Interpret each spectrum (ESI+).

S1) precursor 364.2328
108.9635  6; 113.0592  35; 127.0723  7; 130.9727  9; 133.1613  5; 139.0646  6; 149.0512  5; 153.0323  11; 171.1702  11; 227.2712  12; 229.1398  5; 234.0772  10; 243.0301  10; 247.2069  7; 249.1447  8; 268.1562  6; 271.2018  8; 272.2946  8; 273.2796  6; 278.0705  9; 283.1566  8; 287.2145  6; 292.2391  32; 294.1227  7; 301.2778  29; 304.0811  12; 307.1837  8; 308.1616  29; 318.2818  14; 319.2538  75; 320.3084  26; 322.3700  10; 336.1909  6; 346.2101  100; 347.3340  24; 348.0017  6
Best ion formula, uncertain: C17H34NO7+. Another ion of the same compound would help confirm this. Much of the strong signal is not assigned to this ion. RT 316 s.

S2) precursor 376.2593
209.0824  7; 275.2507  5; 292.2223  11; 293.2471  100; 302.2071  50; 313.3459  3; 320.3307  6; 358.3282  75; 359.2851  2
Best ion formula, uncertain: C21H34N3O3+. Another ion of the same compound would help confirm this. RT 430 s.

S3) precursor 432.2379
105.0696  100 <C8H9+>; 111.0439  3; 119.0488  3; 121.0646  41 <C8H9O+>; 129.0544  8 <C6H9O3+>; 147.0650  8 <C6H11O4+>; 267.1223  5 <C14H19O5+>; 274.0984  11; 275.1021  4; 387.1793  3
Best ion formula, uncertain: C24H34NO6+. (p = 0.85). RT 386 s.

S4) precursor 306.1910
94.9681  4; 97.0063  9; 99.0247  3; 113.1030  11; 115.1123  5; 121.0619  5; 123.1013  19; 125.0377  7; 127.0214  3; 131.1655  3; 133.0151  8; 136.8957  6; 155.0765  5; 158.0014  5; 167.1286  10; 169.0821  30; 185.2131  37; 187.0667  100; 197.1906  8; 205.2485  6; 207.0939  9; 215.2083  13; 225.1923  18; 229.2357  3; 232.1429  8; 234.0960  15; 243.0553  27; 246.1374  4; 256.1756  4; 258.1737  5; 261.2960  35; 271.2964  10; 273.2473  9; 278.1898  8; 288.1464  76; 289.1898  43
Small ions: 167.1286 C8H15N4+, 115.1123 C7H15O+. RT 254 s.

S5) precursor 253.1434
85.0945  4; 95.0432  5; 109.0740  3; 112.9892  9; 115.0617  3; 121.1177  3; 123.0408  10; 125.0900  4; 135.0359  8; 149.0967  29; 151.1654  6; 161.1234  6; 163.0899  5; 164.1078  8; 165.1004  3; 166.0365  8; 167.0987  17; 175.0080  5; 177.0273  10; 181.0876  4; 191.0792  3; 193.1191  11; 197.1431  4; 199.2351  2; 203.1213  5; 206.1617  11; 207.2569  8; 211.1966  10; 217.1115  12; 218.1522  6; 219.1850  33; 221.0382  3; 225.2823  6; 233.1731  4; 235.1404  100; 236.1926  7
Ion formula C14H21O4+; adduct and structure open. A better scan would help confirm this. Much of the strong signal is not assigned to this ion. RT 428 s.

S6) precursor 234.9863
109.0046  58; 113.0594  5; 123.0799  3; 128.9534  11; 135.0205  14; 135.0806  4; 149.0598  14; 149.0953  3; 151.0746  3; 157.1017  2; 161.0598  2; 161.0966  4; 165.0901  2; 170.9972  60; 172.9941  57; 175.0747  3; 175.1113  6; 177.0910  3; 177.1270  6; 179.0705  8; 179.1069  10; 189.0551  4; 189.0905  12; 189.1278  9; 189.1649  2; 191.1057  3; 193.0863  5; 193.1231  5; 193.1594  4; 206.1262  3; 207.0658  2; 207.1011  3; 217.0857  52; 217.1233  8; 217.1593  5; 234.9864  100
No confident match or formula. RT 316 s.

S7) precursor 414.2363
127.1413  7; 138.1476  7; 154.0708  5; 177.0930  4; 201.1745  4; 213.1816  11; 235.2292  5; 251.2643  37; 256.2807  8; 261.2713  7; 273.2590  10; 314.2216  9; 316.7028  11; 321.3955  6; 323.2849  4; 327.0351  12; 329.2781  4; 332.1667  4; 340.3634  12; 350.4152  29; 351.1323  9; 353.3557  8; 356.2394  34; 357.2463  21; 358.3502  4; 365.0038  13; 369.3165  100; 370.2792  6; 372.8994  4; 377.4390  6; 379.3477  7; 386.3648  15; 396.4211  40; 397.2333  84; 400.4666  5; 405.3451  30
Best ion formula, uncertain: C21H33N3NaO4+. Another ion of the same compound would help confirm this. Much of the strong signal is not assigned to this ion. RT 622 s.

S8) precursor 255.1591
109.1010  4 <C8H13+>; 123.0417  2; 123.1166  6 <C9H15+>; 137.0962  3; 139.0753  4 <C8H11O2+>; 140.1433  12; 149.1325  4; 151.1480  6 <C11H19+>; 167.1431  3; 181.0838  5; 182.1174  4; 191.1428  4 <C13H19O+ (CH2O2 + H2O lost)>; 193.1586  6 <C13H21O+ (CH2O3 lost)>; 195.1378  100 <C12H19O2+ (C2H4O2 lost)>; 199.0966  3; 237.1472  3; 238.1799  2
C14H23O4+; most likely C14H22O4 as [M+H]+. No structure assigned. (p = 0.88). RT 232 s.

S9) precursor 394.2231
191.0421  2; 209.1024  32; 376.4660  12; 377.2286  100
Best ion formula, uncertain: C21H32NO6+. A better scan would help confirm this. Much of the strong signal is not assigned to this ion. RT 287 s.

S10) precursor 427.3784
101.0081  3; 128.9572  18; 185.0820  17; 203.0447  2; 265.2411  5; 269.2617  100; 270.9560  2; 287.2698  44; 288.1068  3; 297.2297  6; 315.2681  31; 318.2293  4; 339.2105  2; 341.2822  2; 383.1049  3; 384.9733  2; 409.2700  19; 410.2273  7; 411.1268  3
Best ion formula, uncertain: C26H51O4+. A better scan would help confirm this. Much of the strong signal is not assigned to this ion. RT 82 s.

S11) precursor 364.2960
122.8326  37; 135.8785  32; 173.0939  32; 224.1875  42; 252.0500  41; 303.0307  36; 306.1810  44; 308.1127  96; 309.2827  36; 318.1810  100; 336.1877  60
Best ion formula, uncertain: C21H38N3O2+. A better scan would help confirm this. RT 400 s.

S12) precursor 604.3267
101.0595  3; 107.0493  5 <C7H7O+>; 111.0440  11 <C6H7O2+>; 129.0547  11 <C6H9O3+>; 135.0804  100 <C9H11O+>; 169.0868  2; 183.1017  21 <C10H15O3+>; 187.0965  54 <C9H15O4+>; 201.1122  66 <C10H17O4+>; 209.1173  42 <C12H17O3+>; 241.1432  27 <C13H21O4+>; 255.1592  18 <C14H23O4+>; 259.1544  3; 325.1784  4 <C21H25O3+>; 387.2013  30; 401.2165  3; 419.2216  18 <C27H31O4+>; 441.2477  7; 493.2578  13 <C30H37O6+>; 515.2480  2; 587.3060  12
C36H46NO7+; most likely C36H42O7 as [M+NH4]+. No structure assigned. (p = 0.74). RT 559 s.
Ranked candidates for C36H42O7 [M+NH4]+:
CC(C)(c1ccc(O)cc1)c1ccc(OCC(O)COc2ccc(C(C)(C)c3ccc(OCC(O)CO)cc3)cc2)cc1, p=0.43
not listed, p=0.57

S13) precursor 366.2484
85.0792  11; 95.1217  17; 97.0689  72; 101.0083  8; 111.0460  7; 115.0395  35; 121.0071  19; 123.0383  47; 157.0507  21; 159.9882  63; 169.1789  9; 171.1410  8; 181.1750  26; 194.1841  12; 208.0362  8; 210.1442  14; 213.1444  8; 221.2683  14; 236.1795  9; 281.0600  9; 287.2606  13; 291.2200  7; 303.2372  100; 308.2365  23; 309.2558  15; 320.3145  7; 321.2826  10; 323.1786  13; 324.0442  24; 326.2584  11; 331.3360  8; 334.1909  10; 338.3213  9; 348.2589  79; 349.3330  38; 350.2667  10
Small ions: 157.0507 C8H5N4+, 115.0395 C5H7O3+. RT 202 s.

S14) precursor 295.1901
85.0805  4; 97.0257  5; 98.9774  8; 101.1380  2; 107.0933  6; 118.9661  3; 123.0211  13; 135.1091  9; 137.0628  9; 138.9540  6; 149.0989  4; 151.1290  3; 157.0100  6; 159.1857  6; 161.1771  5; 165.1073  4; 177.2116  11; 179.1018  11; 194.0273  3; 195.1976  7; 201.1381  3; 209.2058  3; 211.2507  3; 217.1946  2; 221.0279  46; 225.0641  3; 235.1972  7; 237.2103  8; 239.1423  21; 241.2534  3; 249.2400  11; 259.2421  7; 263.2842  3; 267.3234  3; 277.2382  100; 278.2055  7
Best ion formula, uncertain: C17H27O4+. Much of the strong signal is not assigned to this ion. RT 356 s.

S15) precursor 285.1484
107.0487  10 <C7H7O+>; 135.0438  21 <C8H7O2+>; 135.0804  35 <C9H11O+>; 149.0598  16 <C9H9O2+>; 160.9761  8; 163.0752  100 <C10H11O2+>; 164.9199  6; 168.0179  4; 171.8250  4; 187.1126  4 <C13H15O+ (C5H6O2 lost)>; 203.1070  6 <C13H15O2+ (C5H6O lost)>; 216.0672  3; 229.1214  8 <C15H17O2+ (C3H4O lost)>; 240.2315  15; 243.1743  8; 267.1713  7; 285.1475  38 <precursor>
C18H21O3+; most likely C18H20O3 as [M+H]+. No structure assigned. (p = 0.89). RT 631 s.

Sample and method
Source: Homo sapiens
Mass spectrometer: LTQ Orbitrap Velos
Sample: treatment: mock infection (no virus); method: lipidomics LC-MS/MS, positive mode, HSS T3, LTQ Orbitrap Velos; time: 24 h; material: primary lung fibroblasts
Study: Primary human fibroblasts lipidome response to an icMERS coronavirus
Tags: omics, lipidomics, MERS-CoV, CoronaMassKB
